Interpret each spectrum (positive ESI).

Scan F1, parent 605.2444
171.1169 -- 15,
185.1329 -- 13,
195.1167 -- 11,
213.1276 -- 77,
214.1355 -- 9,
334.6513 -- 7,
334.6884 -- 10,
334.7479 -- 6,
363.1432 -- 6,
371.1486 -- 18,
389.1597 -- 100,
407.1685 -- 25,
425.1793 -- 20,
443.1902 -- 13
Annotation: Neutral losses: C6H10O5 to 443.1902, C6H12O6 to 425.1793. Low-mass fragments fit 171.1169 C13H15+. No confident formula. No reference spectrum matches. It comes off at 159 s.

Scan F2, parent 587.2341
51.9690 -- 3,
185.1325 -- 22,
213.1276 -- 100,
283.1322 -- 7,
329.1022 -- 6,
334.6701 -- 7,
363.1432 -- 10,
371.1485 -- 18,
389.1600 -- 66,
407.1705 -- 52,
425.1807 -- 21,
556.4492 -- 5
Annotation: Ion C27H39O14+, likely [M+H]+ of C27H38O14; structure open. Estimated probability 0.73. It comes off at 126 s.
Assigned peaks: 185.1325 C14H17+; 213.1276 C15H17O+; 283.1322 C18H19O3+; 363.1432 C19H23O7+; 389.1600 C21H25O7+ (loss of C6H14O7); 407.1705 C21H27O8+ (loss of C6H12O6); 425.1807 C21H29O9+ (loss of C6H10O5)

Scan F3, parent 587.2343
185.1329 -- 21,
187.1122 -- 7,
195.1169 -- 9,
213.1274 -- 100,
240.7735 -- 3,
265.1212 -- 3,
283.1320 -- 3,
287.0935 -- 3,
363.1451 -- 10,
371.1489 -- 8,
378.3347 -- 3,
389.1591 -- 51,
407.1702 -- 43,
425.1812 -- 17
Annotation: Ion C27H39O14+, likely [M+H]+ of C27H38O14; structure open. Estimated probability 0.73. It comes off at 120 s.
Assigned peaks: 185.1329 C14H17+; 187.1122 C13H15O+; 195.1169 C15H15+; 213.1274 C15H17O+; 363.1451 C19H23O7+; 389.1591 C21H25O7+ (loss of C6H14O7); 407.1702 C21H27O8+ (loss of C6H12O6); 425.1812 C21H29O9+ (loss of C6H10O5)

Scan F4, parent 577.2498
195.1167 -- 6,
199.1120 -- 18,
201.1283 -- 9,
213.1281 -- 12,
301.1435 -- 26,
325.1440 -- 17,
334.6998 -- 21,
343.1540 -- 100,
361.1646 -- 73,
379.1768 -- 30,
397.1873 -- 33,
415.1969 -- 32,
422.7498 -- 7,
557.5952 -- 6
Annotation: Ion C26H41O14+, likely [M+H]+ of C26H40O14; structure open. Some main peaks are unassigned, so the spectrum may be mixed. It comes off at 170 s.

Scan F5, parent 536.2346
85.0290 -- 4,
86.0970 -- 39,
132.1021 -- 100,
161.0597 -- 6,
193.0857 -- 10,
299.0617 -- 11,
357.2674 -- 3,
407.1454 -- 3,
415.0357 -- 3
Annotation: Low-mass fragments fit 132.1021 C6H14NO2+, 86.0970 C5H12N+. No confident formula. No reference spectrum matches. It comes off at 137 s.

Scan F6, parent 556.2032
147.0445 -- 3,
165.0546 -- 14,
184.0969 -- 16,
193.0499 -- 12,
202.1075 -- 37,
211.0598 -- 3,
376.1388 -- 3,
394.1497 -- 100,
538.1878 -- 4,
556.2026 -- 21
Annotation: Ion C25H34NO13+, likely [M+H]+ of C25H33NO13; structure open. Estimated probability 0.77. It comes off at 119 s.
Assigned peaks: 165.0546 C9H9O3+; 184.0969 C9H14NO3+; 193.0499 C10H9O4+; 202.1075 C9H16NO4+; 394.1497 C19H24NO8+ (loss of C6H10O5); 556.2026 C25H34NO13+ precursor

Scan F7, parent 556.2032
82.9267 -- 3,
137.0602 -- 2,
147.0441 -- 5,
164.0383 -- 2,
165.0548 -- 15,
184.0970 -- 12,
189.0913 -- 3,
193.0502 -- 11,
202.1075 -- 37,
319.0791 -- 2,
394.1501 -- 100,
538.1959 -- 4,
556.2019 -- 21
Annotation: Ion C25H34NO13+, likely [M+H]+ of C25H33NO13; structure open. Estimated probability 0.77. It comes off at 139 s.
Assigned peaks: 147.0441 C9H7O2+; 165.0548 C9H9O3+; 184.0970 C9H14NO3+; 193.0502 C10H9O4+; 202.1075 C9H16NO4+; 394.1501 C19H24NO8+ (loss of C6H10O5); 556.2019 C25H34NO13+ precursor

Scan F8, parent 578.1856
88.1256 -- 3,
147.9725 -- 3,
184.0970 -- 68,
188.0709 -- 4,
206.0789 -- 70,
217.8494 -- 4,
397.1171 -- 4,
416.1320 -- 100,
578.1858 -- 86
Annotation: Tentative composition C25H33NNaO13+. Estimated probability 0.68. It comes off at 122 s.
Assigned peaks: 184.0970 C9H14NO3+; 188.0709 C11H10NO2+; 206.0789 C9H13NNaO3+; 416.1320 C19H23NNaO8+ (loss of C6H10O5); 578.1858 C25H33NNaO13+ precursor

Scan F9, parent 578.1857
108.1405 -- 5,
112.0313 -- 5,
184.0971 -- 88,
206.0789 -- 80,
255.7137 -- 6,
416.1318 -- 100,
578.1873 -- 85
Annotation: Tentative composition C25H33NNaO13+. Estimated probability 0.68. It comes off at 119 s.
Assigned peaks: 184.0971 C9H14NO3+; 206.0789 C9H13NNaO3+; 416.1318 C19H23NNaO8+ (loss of C6H10O5); 578.1873 C25H33NNaO13+ precursor

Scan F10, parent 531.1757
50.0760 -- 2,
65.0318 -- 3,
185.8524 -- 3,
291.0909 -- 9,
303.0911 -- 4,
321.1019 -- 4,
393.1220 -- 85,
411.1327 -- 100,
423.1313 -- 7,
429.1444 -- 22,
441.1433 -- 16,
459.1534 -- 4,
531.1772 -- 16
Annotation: Candidate ion formulas, none certain: C29H27N2O8+ (89% of fragment height). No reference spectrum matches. It comes off at 146 s.

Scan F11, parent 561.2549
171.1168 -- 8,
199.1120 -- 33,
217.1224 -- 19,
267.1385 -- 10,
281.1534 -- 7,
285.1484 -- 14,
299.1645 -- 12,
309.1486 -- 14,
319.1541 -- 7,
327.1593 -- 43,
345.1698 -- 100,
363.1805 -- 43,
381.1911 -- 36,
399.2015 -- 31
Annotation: Ion C26H41O13+, likely [M+H]+ of C26H40O13; structure open. Estimated probability 0.76. It comes off at 176 s.
Assigned peaks: 171.1168 C13H15+; 199.1120 C14H15O+; 217.1224 C14H17O2+; 267.1385 C18H19O2+; 281.1534 C19H21O2+; 285.1484 C18H21O3+; 299.1645 C19H23O3+; 319.1541 C18H23O5+; 363.1805 C20H27O6+ (loss of C6H14O7); 381.1911 C20H29O7+ (loss of C6H12O6); 399.2015 C20H31O8+ (loss of C6H10O5)

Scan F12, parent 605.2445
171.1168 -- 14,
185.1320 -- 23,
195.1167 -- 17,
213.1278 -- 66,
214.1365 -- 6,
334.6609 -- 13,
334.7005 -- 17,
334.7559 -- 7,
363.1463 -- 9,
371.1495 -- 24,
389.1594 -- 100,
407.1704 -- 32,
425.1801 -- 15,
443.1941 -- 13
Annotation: Neutral losses: C6H10O5 to 443.1941, C6H12O6 to 425.1801. Low-mass fragments fit 171.1168 C13H15+. No confident formula. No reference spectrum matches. It comes off at 160 s.

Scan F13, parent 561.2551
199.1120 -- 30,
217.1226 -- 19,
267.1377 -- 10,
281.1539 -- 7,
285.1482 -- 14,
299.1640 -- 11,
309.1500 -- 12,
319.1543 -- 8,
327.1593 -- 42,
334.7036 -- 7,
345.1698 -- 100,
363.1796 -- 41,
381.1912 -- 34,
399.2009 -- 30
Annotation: Ion C26H41O13+, likely [M+H]+ of C26H40O13; structure open. Estimated probability 0.92. It comes off at 176 s.
Assigned peaks: 199.1120 C14H15O+; 217.1226 C14H17O2+; 267.1377 C18H19O2+; 281.1539 C19H21O2+; 285.1482 C18H21O3+; 299.1640 C19H23O3+; 319.1543 C18H23O5+; 363.1796 C20H27O6+ (loss of C6H14O7); 381.1912 C20H29O7+ (loss of C6H12O6); 399.2009 C20H31O8+ (loss of C6H10O5)

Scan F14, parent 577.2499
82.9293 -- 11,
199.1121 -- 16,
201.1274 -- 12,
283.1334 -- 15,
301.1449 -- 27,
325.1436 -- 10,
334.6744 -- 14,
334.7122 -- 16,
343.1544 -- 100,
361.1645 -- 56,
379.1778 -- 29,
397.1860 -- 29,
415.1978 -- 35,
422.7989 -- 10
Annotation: Neutral losses: C6H10O5 to 415.1978, C6H12O6 to 397.1860. No confident formula. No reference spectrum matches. It comes off at 171 s.

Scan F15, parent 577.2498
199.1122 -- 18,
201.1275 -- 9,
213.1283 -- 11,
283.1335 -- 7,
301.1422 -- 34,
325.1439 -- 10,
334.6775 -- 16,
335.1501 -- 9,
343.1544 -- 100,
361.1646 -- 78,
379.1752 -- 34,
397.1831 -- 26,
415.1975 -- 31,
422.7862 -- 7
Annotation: Ion C26H41O14+, likely [M+H]+ of C26H40O14; structure open. Some main peaks are unassigned, so the spectrum may be mixed. It comes off at 169 s.

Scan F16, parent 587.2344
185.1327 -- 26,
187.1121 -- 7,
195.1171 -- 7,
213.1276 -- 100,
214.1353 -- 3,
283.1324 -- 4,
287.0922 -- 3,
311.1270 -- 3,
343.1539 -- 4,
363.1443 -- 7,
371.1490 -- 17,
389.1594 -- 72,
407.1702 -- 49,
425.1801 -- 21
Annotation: Ion C27H39O14+, likely [M+H]+ of C27H38O14; structure open. Estimated probability 0.73. It comes off at 121 s.
Assigned peaks: 185.1327 C14H17+; 187.1121 C13H15O+; 195.1171 C15H15+; 213.1276 C15H17O+; 283.1324 C18H19O3+; 363.1443 C19H23O7+; 389.1594 C21H25O7+ (loss of C6H14O7); 407.1702 C21H27O8+ (loss of C6H12O6); 425.1801 C21H29O9+ (loss of C6H10O5)

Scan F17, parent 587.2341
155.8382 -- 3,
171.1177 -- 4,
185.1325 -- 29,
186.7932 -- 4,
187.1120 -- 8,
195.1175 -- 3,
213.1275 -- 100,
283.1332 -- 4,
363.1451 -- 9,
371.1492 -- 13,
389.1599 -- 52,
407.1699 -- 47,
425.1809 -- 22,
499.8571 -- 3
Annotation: Ion C27H39O14+, likely [M+H]+ of C27H38O14; structure open. Estimated probability 0.73. It comes off at 119 s.
Assigned peaks: 185.1325 C14H17+; 187.1120 C13H15O+; 213.1275 C15H17O+; 283.1332 C18H19O3+; 363.1451 C19H23O7+; 389.1599 C21H25O7+ (loss of C6H14O7); 407.1699 C21H27O8+ (loss of C6H12O6); 425.1809 C21H29O9+ (loss of C6H10O5)

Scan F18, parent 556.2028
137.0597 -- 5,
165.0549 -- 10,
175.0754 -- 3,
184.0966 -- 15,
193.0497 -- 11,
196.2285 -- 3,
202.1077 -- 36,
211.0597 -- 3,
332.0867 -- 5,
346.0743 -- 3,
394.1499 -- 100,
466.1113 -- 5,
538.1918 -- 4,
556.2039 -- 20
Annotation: Ion C25H34NO13+, likely [M+H]+ of C25H33NO13; structure open. Estimated probability 0.76. It comes off at 146 s.
Assigned peaks: 137.0597 C8H9O2+; 165.0549 C9H9O3+; 184.0966 C9H14NO3+; 193.0497 C10H9O4+; 202.1077 C9H16NO4+; 394.1499 C19H24NO8+ (loss of C6H10O5); 538.1918 C25H32NO12+ (loss of H2O); 556.2039 C25H34NO13+ precursor

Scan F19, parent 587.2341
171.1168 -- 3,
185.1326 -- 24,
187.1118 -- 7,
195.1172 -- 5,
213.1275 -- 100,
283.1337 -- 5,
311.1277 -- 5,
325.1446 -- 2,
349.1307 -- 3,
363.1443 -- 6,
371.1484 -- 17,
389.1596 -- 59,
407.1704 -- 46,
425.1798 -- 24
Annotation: Ion C27H39O14+, likely [M+H]+ of C27H38O14; structure open. Estimated probability 0.73. It comes off at 123 s.
Assigned peaks: 185.1326 C14H17+; 187.1118 C13H15O+; 195.1172 C15H15+; 213.1275 C15H17O+; 283.1337 C18H19O3+; 311.1277 C19H19O4+; 363.1443 C19H23O7+; 389.1596 C21H25O7+ (loss of C6H14O7); 407.1704 C21H27O8+ (loss of C6H12O6); 425.1798 C21H29O9+ (loss of C6H10O5)

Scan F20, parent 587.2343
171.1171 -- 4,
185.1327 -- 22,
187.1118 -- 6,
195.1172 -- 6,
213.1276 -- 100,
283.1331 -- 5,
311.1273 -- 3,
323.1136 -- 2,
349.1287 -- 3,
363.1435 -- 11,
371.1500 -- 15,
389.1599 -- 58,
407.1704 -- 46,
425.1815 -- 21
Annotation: Ion C27H39O14+, likely [M+H]+ of C27H38O14; structure open. Estimated probability 0.73. It comes off at 121 s.
Assigned peaks: 185.1327 C14H17+; 187.1118 C13H15O+; 195.1172 C15H15+; 213.1276 C15H17O+; 283.1331 C18H19O3+; 363.1435 C19H23O7+; 389.1599 C21H25O7+ (loss of C6H14O7); 407.1704 C21H27O8+ (loss of C6H12O6); 425.1815 C21H29O9+ (loss of C6H10O5)

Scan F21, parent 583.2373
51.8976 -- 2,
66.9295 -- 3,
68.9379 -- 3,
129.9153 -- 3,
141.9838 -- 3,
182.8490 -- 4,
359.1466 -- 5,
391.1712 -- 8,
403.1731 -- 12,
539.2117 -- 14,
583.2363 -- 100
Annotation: Tentative composition C26H40NaO13+. It comes off at 120 s.

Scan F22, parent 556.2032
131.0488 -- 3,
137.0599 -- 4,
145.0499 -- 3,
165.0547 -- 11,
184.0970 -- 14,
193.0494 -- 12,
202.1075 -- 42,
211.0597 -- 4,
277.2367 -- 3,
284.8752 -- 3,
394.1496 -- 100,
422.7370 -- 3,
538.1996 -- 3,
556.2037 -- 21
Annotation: Ion C25H34NO13+, likely [M+H]+ of C25H33NO13; structure open. Estimated probability 0.76. It comes off at 140 s.
Assigned peaks: 137.0599 C8H9O2+; 165.0547 C9H9O3+; 184.0970 C9H14NO3+; 193.0494 C10H9O4+; 202.1075 C9H16NO4+; 394.1496 C19H24NO8+ (loss of C6H10O5); 556.2037 C25H34NO13+ precursor

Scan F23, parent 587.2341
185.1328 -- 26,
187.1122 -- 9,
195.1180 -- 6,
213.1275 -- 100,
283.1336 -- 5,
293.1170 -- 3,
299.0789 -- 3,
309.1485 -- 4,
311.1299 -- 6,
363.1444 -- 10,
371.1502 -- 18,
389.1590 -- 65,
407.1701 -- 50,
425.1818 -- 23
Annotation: Ion C27H39O14+, likely [M+H]+ of C27H38O14; structure open. Estimated probability 0.73. It comes off at 125 s.
Assigned peaks: 185.1328 C14H17+; 187.1122 C13H15O+; 195.1180 C15H15+; 213.1275 C15H17O+; 283.1336 C18H19O3+; 309.1485 C20H21O3+; 363.1444 C19H23O7+; 389.1590 C21H25O7+ (loss of C6H14O7); 407.1701 C21H27O8+ (loss of C6H12O6); 425.1818 C21H29O9+ (loss of C6H10O5)

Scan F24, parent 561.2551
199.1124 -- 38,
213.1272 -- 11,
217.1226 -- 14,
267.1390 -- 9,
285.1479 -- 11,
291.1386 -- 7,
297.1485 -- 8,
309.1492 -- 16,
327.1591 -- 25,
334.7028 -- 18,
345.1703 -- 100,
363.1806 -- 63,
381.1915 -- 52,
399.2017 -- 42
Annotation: Ion C26H41O13+, likely [M+H]+ of C26H40O13; structure open. Estimated probability 0.76. It comes off at 174 s.
Assigned peaks: 199.1124 C14H15O+; 213.1272 C15H17O+; 217.1226 C14H17O2+; 267.1390 C18H19O2+; 285.1479 C18H21O3+; 291.1386 C20H19O2+; 297.1485 C19H21O3+; 363.1806 C20H27O6+ (loss of C6H14O7); 381.1915 C20H29O7+ (loss of C6H12O6); 399.2017 C20H31O8+ (loss of C6H10O5)

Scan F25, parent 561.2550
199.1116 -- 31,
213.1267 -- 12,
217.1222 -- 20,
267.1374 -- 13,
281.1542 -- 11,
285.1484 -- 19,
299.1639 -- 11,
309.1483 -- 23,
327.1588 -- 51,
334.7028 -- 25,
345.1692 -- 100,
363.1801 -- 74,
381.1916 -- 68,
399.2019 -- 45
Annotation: Ion C26H41O13+, likely [M+H]+ of C26H40O13; structure open. Estimated probability 0.76. It comes off at 174 s.
Assigned peaks: 199.1116 C14H15O+; 213.1267 C15H17O+; 217.1222 C14H17O2+; 267.1374 C18H19O2+; 281.1542 C19H21O2+; 285.1484 C18H21O3+; 299.1639 C19H23O3+; 363.1801 C20H27O6+ (loss of C6H14O7); 381.1916 C20H29O7+ (loss of C6H12O6); 399.2019 C20H31O8+ (loss of C6H10O5)

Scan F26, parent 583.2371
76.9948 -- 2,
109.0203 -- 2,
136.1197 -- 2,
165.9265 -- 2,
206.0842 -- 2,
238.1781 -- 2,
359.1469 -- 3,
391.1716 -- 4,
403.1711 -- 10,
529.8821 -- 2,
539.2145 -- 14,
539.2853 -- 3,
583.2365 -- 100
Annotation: Ion formula C26H40NaO13+; adduct and structure open. This ion alone may not settle the call. It comes off at 119 s.

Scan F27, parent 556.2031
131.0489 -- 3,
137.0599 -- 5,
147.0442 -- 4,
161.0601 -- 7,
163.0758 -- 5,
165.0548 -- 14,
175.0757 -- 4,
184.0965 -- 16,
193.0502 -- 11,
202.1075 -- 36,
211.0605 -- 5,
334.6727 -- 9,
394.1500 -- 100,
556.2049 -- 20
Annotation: Ion C25H34NO13+, likely [M+H]+ of C25H33NO13; structure open. Estimated probability 0.75. It comes off at 127 s.
Assigned peaks: 137.0599 C8H9O2+; 161.0601 C10H9O2+; 163.0758 C10H11O2+; 165.0548 C9H9O3+; 184.0965 C9H14NO3+; 193.0502 C10H9O4+; 202.1075 C9H16NO4+; 211.0605 C10H11O5+; 394.1500 C19H24NO8+ (loss of C6H10O5); 556.2049 C25H34NO13+ precursor

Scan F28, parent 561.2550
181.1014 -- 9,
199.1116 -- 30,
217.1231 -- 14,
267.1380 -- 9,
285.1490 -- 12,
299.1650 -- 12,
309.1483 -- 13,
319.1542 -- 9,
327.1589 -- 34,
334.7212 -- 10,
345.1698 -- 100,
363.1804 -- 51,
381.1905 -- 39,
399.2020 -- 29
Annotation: Ion C26H41O13+, likely [M+H]+ of C26H40O13; structure open. Estimated probability 0.76. It comes off at 175 s.
Assigned peaks: 181.1014 C14H13+; 199.1116 C14H15O+; 217.1231 C14H17O2+; 267.1380 C18H19O2+; 285.1490 C18H21O3+; 299.1650 C19H23O3+; 319.1542 C18H23O5+; 363.1804 C20H27O6+ (loss of C6H14O7); 381.1905 C20H29O7+ (loss of C6H12O6); 399.2020 C20H31O8+ (loss of C6H10O5)

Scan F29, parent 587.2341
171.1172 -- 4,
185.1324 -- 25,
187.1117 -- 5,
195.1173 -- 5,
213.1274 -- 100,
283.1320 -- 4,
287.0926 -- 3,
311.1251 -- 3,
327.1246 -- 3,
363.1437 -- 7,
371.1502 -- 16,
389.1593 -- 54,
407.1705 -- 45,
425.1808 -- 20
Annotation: Ion C27H39O14+, likely [M+H]+ of C27H38O14; structure open. Estimated probability 0.73. It comes off at 124 s.
Assigned peaks: 185.1324 C14H17+; 187.1117 C13H15O+; 195.1173 C15H15+; 213.1274 C15H17O+; 283.1320 C18H19O3+; 363.1437 C19H23O7+; 389.1593 C21H25O7+ (loss of C6H14O7); 407.1705 C21H27O8+ (loss of C6H12O6); 425.1808 C21H29O9+ (loss of C6H10O5)

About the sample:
Source: Arnoglossum plantagineum
Mass spectrometer: Orbitrap Fusion
Setting: botanical garden, adult live plants
Material: leaf
Project: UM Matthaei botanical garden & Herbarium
Tags: Plant peptides
MassIVE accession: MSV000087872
